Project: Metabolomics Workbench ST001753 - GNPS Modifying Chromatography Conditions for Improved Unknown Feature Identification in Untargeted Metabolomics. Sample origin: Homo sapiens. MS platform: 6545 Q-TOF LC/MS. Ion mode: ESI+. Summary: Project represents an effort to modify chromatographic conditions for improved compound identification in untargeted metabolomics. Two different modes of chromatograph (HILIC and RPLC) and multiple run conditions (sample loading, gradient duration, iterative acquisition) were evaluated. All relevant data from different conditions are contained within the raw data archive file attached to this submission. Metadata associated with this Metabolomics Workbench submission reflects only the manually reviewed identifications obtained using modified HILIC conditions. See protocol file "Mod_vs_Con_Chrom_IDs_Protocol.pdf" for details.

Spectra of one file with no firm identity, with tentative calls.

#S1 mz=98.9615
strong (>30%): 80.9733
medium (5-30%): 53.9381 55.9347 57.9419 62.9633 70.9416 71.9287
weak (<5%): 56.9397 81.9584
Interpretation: Likely inorganic or metal-containing ion. Confidence 0.80.

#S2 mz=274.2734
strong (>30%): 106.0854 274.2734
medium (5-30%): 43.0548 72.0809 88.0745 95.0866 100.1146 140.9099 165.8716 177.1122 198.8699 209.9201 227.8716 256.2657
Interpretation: Ion formula C16H36NO2+; adduct and structure open.

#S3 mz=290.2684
strong (>30%): 242.2468 [C15H32NO+ (CH4O2 lost)] 290.2685 [C16H36NO3+ precursor]
medium (5-30%): 44.0500 [C2H6N+] 56.0499 [C3H6N+] 57.0692 [C4H9+] 58.0647 [C3H8N+] 74.0610 86.0608 [C4H8NO+] 88.0768 106.0852 [C4H12NO2+] 118.0860 [C5H12NO2+] 122.0805 [C4H12NO3+] 164.8740 168.8657
Interpretation: Tentatively N,N-bis(2-hydroxyethyl)dodecan-1-amine oxide, CCCCCCCCCCCC[N+]([O-])(CCO)CCO or a related isomer (C16H35NO3, [M+H]+). Likely class: Organonitrogen compounds. Confidence 0.63.
Chance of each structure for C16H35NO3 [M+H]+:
- N,N-bis(2-hydroxyethyl)dodecan-1-amine oxide, CCCCCCCCCCCC[N+]([O-])(CCO)CCO: 0.63
- something else: 0.37

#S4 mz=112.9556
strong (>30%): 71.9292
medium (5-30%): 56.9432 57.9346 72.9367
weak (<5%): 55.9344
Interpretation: Likely inorganic or metal-containing ion. Confidence 0.80.

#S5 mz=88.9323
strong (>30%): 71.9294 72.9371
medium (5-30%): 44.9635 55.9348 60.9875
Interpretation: Likely inorganic or metal-containing ion. Confidence 0.80.

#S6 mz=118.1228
strong (>30%): 44.0498 [C2H6N+ (C4H10O lost)] 58.0652 [C3H8N+ (C3H8O lost)] 59.0733 72.0811 [C4H10N+ (C2H6O lost)]
medium (5-30%): 45.0337 [C2H5O+ (C4H11N lost)] 72.9347 74.0960 [C4H12N+ (C2H4O lost)] 100.1119 [C6H14N+ (H2O lost)] 118.1226 [C6H16NO+ precursor]
weak (<5%): 76.9332
Interpretation: Likely N,N-Diethylethanolamine, CCN(CC)CCO (C6H15NO, [M+H]+). Likely class: Organonitrogen compounds. Confidence 0.80.
Chance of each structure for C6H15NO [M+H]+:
- N,N-Diethylethanolamine, CCN(CC)CCO: 0.80
- something else: 0.20

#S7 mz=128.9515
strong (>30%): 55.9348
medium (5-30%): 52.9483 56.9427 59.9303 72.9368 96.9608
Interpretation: Likely inorganic or metal-containing ion. Confidence 0.80.

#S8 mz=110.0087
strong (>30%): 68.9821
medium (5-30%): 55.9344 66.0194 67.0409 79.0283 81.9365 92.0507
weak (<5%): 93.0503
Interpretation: Likely inorganic or metal-containing ion. Confidence 0.80.

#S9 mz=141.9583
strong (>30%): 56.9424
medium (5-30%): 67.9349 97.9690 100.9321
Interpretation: Likely inorganic or metal-containing ion. Confidence 0.80.

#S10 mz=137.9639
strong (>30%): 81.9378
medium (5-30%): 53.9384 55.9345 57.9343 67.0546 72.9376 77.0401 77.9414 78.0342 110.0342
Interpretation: Likely inorganic or metal-containing ion. Confidence 0.80.

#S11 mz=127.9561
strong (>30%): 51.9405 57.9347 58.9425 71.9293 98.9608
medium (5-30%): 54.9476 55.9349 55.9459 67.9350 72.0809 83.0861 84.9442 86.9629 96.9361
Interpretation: Likely inorganic or metal-containing ion. Confidence 0.80.

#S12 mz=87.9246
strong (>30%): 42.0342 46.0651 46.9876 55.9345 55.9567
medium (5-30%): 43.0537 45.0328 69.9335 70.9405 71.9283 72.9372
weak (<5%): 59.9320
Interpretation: No confident formula. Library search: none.

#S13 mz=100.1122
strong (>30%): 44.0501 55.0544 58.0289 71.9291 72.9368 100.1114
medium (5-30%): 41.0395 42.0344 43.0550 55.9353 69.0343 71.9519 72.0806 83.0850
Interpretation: C6H14N+; most likely C6H13N as [M+H]+. No structure assigned. Some main peaks are unassigned, so the spectrum may be mixed.

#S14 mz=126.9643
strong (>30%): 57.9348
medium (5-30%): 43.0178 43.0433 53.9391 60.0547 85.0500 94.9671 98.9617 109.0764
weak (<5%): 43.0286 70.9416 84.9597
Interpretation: Likely inorganic or metal-containing ion. Confidence 0.80.

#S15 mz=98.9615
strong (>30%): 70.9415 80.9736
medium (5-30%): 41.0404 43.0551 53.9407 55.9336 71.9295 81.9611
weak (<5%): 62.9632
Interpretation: Likely inorganic or metal-containing ion. Confidence 0.80.
